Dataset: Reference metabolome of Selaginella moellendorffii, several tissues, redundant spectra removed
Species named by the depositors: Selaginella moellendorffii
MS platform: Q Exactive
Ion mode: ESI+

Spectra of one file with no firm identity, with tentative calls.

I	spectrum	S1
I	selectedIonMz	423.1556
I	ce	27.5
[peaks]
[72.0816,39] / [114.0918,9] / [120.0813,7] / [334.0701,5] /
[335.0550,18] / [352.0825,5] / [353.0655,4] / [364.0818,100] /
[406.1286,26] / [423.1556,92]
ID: Losses from the precursor: NH3 to 406.1286, C3H9N to 364.0818. Small ions: 120.0813 C8H10N+, 114.0918 C6H12NO+.

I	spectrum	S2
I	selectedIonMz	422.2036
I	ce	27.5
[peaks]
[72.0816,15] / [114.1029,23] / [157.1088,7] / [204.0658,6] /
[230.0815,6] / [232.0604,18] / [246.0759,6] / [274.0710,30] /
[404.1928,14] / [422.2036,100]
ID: Ion formula probably C19H28N5O6+.
Annotated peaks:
  422.2036: C19H28N5O6+ (precursor)
  404.1928: C19H26N5O5+ (loss of H2O)
  274.0710: C14H12NO5+ (loss of C5H16N4O)
  246.0759: C13H12NO4+ (loss of C6H16N4O2)
  232.0604: C12H10NO4+ (loss of C7H18N4O2)
  230.0815: C13H12NO3+ (loss of C6H16N4O3)
  204.0658: C11H10NO3+
  157.1088: C6H13N4O+
  114.1029: C5H12N3+
  72.0816: C4H10N+

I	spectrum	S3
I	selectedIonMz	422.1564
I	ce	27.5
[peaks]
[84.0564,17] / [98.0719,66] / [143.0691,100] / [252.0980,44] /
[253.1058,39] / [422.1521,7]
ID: Ranked ion formulas (unconfirmed): C19H24N3O8+ 0.69. If right, neutral C19H23N3O8, [M+H]+. If C19H24N3O8+: main product ions: 252.0980 C11H14N3O4+, 98.0719 C4H8N3+, 84.0564 C3H6N3+.

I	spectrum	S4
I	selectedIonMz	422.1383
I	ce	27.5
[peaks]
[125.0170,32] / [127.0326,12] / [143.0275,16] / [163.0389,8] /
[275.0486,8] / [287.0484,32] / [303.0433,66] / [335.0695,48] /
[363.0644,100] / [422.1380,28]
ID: Ranked ion formulas (unconfirmed): C19H24N3O6S+ 0.77. If right, neutral C19H23N3O6S, [M+H]+. If C19H24N3O6S+: main product ions: 363.0644 C16H15N2O6S+, 335.0695 C15H15N2O5S+, 303.0433 C14H11N2O4S+, 287.0484 C14H11N2O3S+, 275.0486 C13H11N2O3S+, 163.0389 C9H7O3+, 143.0275 C5H7N2OS+, 127.0326 C5H7N2S+, 125.0170 C5H5N2S+. Losses from the precursor: C3H9N to 363.0644.

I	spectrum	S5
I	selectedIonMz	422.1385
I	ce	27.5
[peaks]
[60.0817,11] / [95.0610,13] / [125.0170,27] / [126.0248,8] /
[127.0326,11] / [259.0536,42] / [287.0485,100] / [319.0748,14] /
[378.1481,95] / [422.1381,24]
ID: Ranked ion formulas (unconfirmed): C19H24N3O6S+ 0.72. If right, neutral C19H23N3O6S, [M+H]+. If C19H24N3O6S+: fragment formulas: 378.1481 C18H24N3O4S+, 319.0748 C15H15N2O4S+, 287.0485 C14H11N2O3S+, 259.0536 C13H11N2O2S+, 127.0326 C5H7N2S+, 125.0170 C5H5N2S+, 95.0610 C5H7N2+, 60.0817 C3H10N+. Losses from the precursor: CO2 to 378.1481.

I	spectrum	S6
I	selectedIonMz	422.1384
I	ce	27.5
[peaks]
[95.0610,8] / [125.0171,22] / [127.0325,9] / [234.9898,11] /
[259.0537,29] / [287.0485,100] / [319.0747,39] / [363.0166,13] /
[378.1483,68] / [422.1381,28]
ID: Ranked ion formulas (unconfirmed): C19H24N3O6S+ 0.72. If right, neutral C19H23N3O6S, [M+H]+. If C19H24N3O6S+: fragments: 378.1483 C18H24N3O4S+, 319.0747 C15H15N2O4S+, 287.0485 C14H11N2O3S+, 259.0537 C13H11N2O2S+, 127.0325 C5H7N2S+, 125.0171 C5H5N2S+, 95.0610 C5H7N2+. Losses from the precursor: CO2 to 378.1483.

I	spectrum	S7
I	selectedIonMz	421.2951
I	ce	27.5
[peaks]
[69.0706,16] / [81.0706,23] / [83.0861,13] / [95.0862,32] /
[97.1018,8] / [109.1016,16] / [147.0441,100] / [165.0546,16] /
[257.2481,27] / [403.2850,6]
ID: [M+H]+ of C25H40O5; a weak lead is O=C(C=Cc1ccc(O)cc1)OC(CCCCCCO)CCCCCCCCCO or something close to it.
Annotated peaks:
  403.2850: C25H39O4+ (loss of H2O)
  257.2481: C16H33O2+ (loss of C9H8O3)
  165.0546: C9H9O3+
  147.0441: C9H7O2+
  109.1016: C8H13+
  97.1018: C7H13+
  95.0862: C7H11+
  83.0861: C6H11+
  81.0706: C6H9+
  69.0706: C5H9+
Ranked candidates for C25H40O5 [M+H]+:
  32% O=C(C=Cc1ccc(O)cc1)OC(CCCCCCO)CCCCCCCCCO
  68% something else

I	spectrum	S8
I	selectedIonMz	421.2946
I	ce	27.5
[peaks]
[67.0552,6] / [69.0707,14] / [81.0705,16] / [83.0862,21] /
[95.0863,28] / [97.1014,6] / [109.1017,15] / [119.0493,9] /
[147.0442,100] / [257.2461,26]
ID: [M+H]+ of C25H40O5; a weak lead is O=C(C=Cc1ccc(O)cc1)OC(CCCCCCO)CCCCCCCCCO or something close to it.
Annotated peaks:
  147.0442: C9H7O2+
  119.0493: C8H7O+
  109.1017: C8H13+
  97.1014: C7H13+
  95.0863: C7H11+
  83.0862: C6H11+
  81.0705: C6H9+
  69.0707: C5H9+
  67.0552: C5H7+
Ranked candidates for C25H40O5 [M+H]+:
  32% O=C(C=Cc1ccc(O)cc1)OC(CCCCCCO)CCCCCCCCCO
  68% something else

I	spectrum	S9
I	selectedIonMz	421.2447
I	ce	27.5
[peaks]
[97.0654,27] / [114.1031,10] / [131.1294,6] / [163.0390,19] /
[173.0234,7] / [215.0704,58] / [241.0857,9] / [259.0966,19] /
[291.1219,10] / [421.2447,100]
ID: Ranked ion formulas (unconfirmed): C21H33N4O5+ 0.21. Small ions: 131.1294 C5H15N4+, 114.1031 C5H12N3+, 97.0654 C6H9O+.

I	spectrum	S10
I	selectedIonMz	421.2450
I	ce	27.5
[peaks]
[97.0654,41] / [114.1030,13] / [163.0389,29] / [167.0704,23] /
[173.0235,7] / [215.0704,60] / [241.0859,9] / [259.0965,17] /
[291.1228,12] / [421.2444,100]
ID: Ranked ion formulas (unconfirmed): C21H33N4O5+ 0.20. Small ions: 114.1030 C5H12N3+, 97.0654 C6H9O+.

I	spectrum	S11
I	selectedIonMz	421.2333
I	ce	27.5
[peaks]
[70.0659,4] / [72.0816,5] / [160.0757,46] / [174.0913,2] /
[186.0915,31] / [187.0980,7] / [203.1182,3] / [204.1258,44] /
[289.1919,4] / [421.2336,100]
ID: Ion formula probably C22H33N2O6+.
Annotated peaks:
  421.2336: C22H33N2O6+ (precursor)
  289.1919: C17H25N2O2+ (loss of C5H8O4)
  204.1258: C12H16N2O+•
  203.1182: C12H15N2O+
  186.0915: C12H12NO+
  174.0913: C11H12NO+
  160.0757: C10H10NO+
  72.0816: C4H10N+
  70.0659: C4H8N+

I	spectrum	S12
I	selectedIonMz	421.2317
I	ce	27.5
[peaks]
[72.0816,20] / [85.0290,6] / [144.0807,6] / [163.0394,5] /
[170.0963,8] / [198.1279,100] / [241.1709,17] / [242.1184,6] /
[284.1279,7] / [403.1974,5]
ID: Small ions: 170.0963 C12H12N+, 144.0807 C10H10N+, 85.0290 C4H5O2+.

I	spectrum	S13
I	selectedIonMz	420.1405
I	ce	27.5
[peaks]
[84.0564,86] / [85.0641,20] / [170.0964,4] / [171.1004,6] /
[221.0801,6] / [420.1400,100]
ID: Ranked ion formulas (unconfirmed): C19H22N3O8+ 0.88. If right, neutral C19H21N3O8, [M+H]+. If C19H22N3O8+: main product ions: 170.0964 C12H12N+, 85.0641 C5H9O+, 84.0564 C3H6N3+.

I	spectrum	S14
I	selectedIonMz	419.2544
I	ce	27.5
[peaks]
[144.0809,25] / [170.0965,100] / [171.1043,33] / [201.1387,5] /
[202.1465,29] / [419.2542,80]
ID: Ranked ion formulas (unconfirmed): C23H35N2O5+ 0.78. If right, neutral C23H34N2O5, [M+H]+. If C23H35N2O5+: assigned ions: 201.1387 C13H17N2+, 170.0965 C12H12N+, 144.0809 C10H10N+.

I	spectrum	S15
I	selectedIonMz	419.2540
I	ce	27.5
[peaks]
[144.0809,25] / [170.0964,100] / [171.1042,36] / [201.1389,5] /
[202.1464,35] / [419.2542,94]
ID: Ranked ion formulas (unconfirmed): C23H35N2O5+ 0.78. If right, neutral C23H34N2O5, [M+H]+. If C23H35N2O5+: peaks explained: 201.1389 C13H17N2+, 170.0964 C12H12N+, 144.0809 C10H10N+.

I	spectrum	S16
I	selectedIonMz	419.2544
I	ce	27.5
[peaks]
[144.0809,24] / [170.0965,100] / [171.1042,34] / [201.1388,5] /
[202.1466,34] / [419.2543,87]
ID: Ranked ion formulas (unconfirmed): C23H35N2O5+ 0.78. If right, neutral C23H34N2O5, [M+H]+. If C23H35N2O5+: assigned ions: 201.1388 C13H17N2+, 170.0965 C12H12N+, 144.0809 C10H10N+.

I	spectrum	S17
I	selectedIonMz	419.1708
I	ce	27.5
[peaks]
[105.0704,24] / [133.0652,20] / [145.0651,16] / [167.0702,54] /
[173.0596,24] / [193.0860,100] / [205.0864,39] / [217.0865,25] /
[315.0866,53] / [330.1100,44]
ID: [M+H]+ of C22H26O8, probably syringaresinol, COc1cc(C2OCC3C(c4cc(OC)c(O)c(OC)c4)OCC23)cc(OC)c1O.
Annotated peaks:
  330.1100: C18H18O6+•
  315.0866: C17H15O6+ (loss of C5H12O2)
  217.0865: C13H13O3+
  205.0864: C12H13O3+
  193.0860: C11H13O3+
  173.0596: C11H9O2+
  167.0702: C9H11O3+
  145.0651: C10H9O+
  133.0652: C9H9O+
  105.0704: C8H9+
Ranked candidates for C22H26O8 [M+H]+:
  77% syringaresinol, COc1cc(C2OCC3C(c4cc(OC)c(O)c(OC)c4)OCC23)cc(OC)c1O
  4% COc1cc(C2OCC3C(c4cc(CO)c(O)c(CO)c4)OCC23)cc(OC)c1O
  19% something else

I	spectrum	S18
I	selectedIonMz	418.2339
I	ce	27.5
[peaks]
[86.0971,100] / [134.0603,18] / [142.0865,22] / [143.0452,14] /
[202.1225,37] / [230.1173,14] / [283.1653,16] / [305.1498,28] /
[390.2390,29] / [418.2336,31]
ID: Likely formula C22H31N3O5 ([M+H]+, ion C22H32N3O5+).
Annotated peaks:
  418.2336: C22H32N3O5+ (precursor)
  390.2390: C21H32N3O4+ (loss of CO)
  305.1498: C16H21N2O4+ (loss of C6H11NO)
  283.1653: C14H23N2O4+ (loss of C8H9NO)
  230.1173: C14H16NO2+ (loss of C8H16N2O3)
  202.1225: C13H16NO+
  143.0452: C5H7N2O3+
  142.0865: C7H12NO2+
  134.0603: C8H8NO+
  86.0971: C5H12N+

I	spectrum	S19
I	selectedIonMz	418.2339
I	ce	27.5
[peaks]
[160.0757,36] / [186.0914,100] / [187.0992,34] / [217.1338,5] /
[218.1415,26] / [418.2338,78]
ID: Ranked ion formulas (unconfirmed): C22H32N3O5+ 0.77. If right, neutral C22H31N3O5, [M+H]+. If C22H32N3O5+: peaks explained: 217.1338 C13H17N2O+, 186.0914 C12H12NO+, 160.0757 C10H10NO+.

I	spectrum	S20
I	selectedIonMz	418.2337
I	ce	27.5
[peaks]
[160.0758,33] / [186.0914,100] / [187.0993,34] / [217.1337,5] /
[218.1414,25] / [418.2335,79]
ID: Ranked ion formulas (unconfirmed): C22H32N3O5+ 0.72. If right, neutral C22H31N3O5, [M+H]+. If C22H32N3O5+: fragments: 217.1337 C13H17N2O+, 186.0914 C12H12NO+, 160.0758 C10H10NO+.

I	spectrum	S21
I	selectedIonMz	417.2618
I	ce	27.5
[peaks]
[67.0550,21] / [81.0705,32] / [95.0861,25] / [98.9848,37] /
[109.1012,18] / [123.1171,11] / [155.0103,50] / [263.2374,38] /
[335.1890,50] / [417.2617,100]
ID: Ion formula probably C23H38NaO5+.
Annotated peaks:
  417.2617: C23H38NaO5+ (precursor)
  263.2374: C18H31O+ (loss of C5H7NaO4)
  123.1171: C9H15+
  109.1012: C8H13+
  95.0861: C7H11+
  81.0705: C6H9+
  67.0550: C5H7+

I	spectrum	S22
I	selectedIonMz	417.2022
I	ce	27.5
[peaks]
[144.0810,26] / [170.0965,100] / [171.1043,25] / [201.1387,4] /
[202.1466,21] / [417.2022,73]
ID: Ranked ion formulas (unconfirmed): C22H29N2O6+ 0.90. If right, neutral C22H28N2O6, [M+H]+. If C22H29N2O6+: fragments: 201.1387 C13H17N2+, 170.0965 C12H12N+, 144.0810 C10H10N+.

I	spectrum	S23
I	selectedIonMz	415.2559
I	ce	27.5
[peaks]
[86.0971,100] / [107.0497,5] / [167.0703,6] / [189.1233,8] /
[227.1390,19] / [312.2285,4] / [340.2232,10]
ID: Ranked ion formulas (unconfirmed): C19H35N4O6+ 0.24. Small ions: 86.0971 C5H12N+.

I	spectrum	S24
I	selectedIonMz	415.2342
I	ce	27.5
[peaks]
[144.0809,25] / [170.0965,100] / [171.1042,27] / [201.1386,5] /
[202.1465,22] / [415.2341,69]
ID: Ion formula probably C22H31N4O4+.
Annotated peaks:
  415.2341: C22H31N4O4+ (precursor)
  202.1465: C13H18N2+•
  201.1386: C13H17N2+
  171.1042: C12H13N+•
  170.0965: C12H12N+
  144.0809: C10H10N+

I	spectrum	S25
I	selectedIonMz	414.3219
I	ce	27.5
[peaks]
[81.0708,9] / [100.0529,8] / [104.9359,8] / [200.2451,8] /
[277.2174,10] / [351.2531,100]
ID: Ion formula probably C23H44NO5+.
Annotated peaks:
  351.2531: C21H35O4+ (loss of C2H9NO)
  81.0708: C6H9+

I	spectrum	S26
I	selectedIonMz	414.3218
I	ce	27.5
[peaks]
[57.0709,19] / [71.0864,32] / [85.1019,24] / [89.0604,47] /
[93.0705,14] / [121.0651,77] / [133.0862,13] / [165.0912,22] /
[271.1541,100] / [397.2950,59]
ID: Likely formula C23H40O5 ([M+NH4]+, ion C23H44NO5+).
Annotated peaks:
  397.2950: C23H41O5+ (loss of NH3)
  271.1541: C14H23O5+ (loss of C9H21N)
  165.0912: C10H13O2+
  121.0651: C8H9O+
  93.0705: C7H9+
  85.1019: C6H13+
  71.0864: C5H11+
  57.0709: C4H9+
Ranked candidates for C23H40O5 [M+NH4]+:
  30% CCCCCCC(C)(C)c1ccc(OCCOCCOCCOCCO)cc1
  70% something else

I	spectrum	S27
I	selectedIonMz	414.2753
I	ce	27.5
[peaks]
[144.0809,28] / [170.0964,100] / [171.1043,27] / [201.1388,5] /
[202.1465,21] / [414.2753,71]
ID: Ion formula probably C24H36N3O3+.
Annotated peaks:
  414.2753: C24H36N3O3+ (precursor)
  202.1465: C13H18N2+•
  201.1388: C13H17N2+
  171.1043: C12H13N+•
  170.0964: C12H12N+
  144.0809: C10H10N+

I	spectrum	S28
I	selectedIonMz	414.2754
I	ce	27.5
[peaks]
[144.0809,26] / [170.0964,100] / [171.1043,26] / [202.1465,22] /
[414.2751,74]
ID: Ion formula probably C24H36N3O3+.
Annotated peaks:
  414.2751: C24H36N3O3+ (precursor)
  202.1465: C13H18N2+•
  171.1043: C12H13N+•
  170.0964: C12H12N+
  144.0809: C10H10N+

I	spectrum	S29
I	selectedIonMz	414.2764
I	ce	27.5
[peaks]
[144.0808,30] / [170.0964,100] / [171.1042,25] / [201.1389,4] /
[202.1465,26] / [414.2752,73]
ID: Ion formula probably C24H36N3O3+.
Annotated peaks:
  414.2752: C24H36N3O3+ (precursor)
  202.1465: C13H18N2+•
  201.1389: C13H17N2+
  171.1042: C12H13N+•
  170.0964: C12H12N+
  144.0808: C10H10N+

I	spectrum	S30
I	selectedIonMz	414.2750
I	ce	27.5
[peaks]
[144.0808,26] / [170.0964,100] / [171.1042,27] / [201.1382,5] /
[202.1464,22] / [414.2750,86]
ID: Ion formula probably C24H36N3O3+.
Annotated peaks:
  414.2750: C24H36N3O3+ (precursor)
  202.1464: C13H18N2+•
  201.1382: C13H17N2+
  171.1042: C12H13N+•
  170.0964: C12H12N+
  144.0808: C10H10N+

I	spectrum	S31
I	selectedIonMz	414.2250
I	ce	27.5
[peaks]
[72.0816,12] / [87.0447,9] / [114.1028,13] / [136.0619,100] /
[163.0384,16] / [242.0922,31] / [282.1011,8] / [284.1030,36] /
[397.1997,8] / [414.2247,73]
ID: Ranked ion formulas (unconfirmed): C20H28N7O3+ 0.08. Small ions: 136.0619 C5H6N5+, 114.1028 C5H12N3+, 87.0447 C4H7O2+.

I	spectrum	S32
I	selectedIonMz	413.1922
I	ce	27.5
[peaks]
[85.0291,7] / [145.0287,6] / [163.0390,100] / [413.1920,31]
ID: [M+H]+ of C19H28N2O8; a weak lead is N-caffeoylputrescine glycoside, NCCCCNC(=O)C=Cc1ccc(O)c(OC2OC(CO)C(O)C(O)C2O)c1 or something close to it. Likely class: Organooxygen compounds.
Annotated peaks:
  413.1920: C19H29N2O8+ (precursor)
  163.0390: C9H7O3+
  145.0287: C9H5O2+
  85.0291: C4H5O2+
Ranked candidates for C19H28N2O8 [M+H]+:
  56% N-caffeoylputrescine glycoside, NCCCCNC(=O)C=Cc1ccc(O)c(OC2OC(CO)C(O)C(O)C2O)c1
  5% NCCCCNC(=O)C=Cc1ccc(OC2OC(CO)C(O)C(O)C2O)c(O)c1 (in silico)
  39% something else

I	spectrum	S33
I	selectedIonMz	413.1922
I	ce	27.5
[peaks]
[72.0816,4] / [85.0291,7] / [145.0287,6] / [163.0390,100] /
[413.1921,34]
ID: [M+H]+ of C19H28N2O8; a weak lead is N-caffeoylputrescine glycoside, NCCCCNC(=O)C=Cc1ccc(O)c(OC2OC(CO)C(O)C(O)C2O)c1 or something close to it.
Annotated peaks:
  413.1921: C19H29N2O8+ (precursor)
  163.0390: C9H7O3+
  145.0287: C9H5O2+
  85.0291: C4H5O2+
  72.0816: C4H10N+
Ranked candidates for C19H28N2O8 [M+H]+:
  56% N-caffeoylputrescine glycoside, NCCCCNC(=O)C=Cc1ccc(O)c(OC2OC(CO)C(O)C(O)C2O)c1
  5% NCCCCNC(=O)C=Cc1ccc(OC2OC(CO)C(O)C(O)C2O)c(O)c1 (in silico)
  39% something else

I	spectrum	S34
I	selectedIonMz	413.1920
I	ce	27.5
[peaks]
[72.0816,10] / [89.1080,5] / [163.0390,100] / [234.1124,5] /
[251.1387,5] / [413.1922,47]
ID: [M+H]+ of C19H28N2O8; a weak lead is N-caffeoylputrescine glycoside, NCCCCNC(=O)C=Cc1ccc(O)c(OC2OC(CO)C(O)C(O)C2O)c1 or something close to it. Likely class: Organooxygen compounds.
Annotated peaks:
  413.1922: C19H29N2O8+ (precursor)
  251.1387: C13H19N2O3+ (loss of C6H10O5)
  234.1124: C13H16NO3+ (loss of C6H13NO5)
  163.0390: C9H7O3+
  89.1080: C4H13N2+
  72.0816: C4H10N+
Ranked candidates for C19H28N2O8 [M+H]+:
  56% N-caffeoylputrescine glycoside, NCCCCNC(=O)C=Cc1ccc(O)c(OC2OC(CO)C(O)C(O)C2O)c1
  5% NCCCCNC(=O)C=Cc1ccc(OC2OC(CO)C(O)C(O)C2O)c(O)c1 (in silico)
  39% something else
